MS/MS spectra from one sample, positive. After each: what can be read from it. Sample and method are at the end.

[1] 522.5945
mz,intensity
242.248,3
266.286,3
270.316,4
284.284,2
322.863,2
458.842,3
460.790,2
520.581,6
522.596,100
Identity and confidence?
Tentative composition C36H76N+. RT = 698 s

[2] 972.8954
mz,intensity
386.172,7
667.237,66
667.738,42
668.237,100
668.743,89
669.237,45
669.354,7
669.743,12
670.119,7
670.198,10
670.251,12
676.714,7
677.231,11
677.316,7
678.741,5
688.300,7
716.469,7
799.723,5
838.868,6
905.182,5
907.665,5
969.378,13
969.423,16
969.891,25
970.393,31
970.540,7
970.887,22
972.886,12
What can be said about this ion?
Tentative composition C62H118NO6+. Some main peaks are unassigned, so the spectrum may be mixed. RT = 756 s

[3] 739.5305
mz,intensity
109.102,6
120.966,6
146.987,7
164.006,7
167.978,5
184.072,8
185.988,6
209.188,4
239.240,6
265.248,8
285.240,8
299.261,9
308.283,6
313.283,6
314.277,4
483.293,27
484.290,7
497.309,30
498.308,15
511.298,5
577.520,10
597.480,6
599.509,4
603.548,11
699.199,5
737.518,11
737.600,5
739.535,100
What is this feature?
No formula scored well. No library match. RT = 715 s

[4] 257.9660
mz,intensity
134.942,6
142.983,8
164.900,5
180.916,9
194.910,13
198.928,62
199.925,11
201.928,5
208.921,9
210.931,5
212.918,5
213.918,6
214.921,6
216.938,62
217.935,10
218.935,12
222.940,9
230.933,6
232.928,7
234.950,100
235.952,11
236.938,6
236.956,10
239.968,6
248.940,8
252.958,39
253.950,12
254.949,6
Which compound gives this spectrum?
Likely inorganic or metal-containing ion. RT = 799 s

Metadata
Acquired on: maXis
Study design: Subgingival and supragingival biofilms from adults with chronic periodontitis were sampled before and after a sodium hypochlorite or water rinse. Metabolite profiles were measured by LC-MS/MS and related to pocket depth and treatment over three visits.
Method: C18 reversed-phase UPLC, maXis Q-TOF, positive ESI
Time: day 14 (visit 2)
Clinical group: chronic periodontitis
Project: Periodontitis
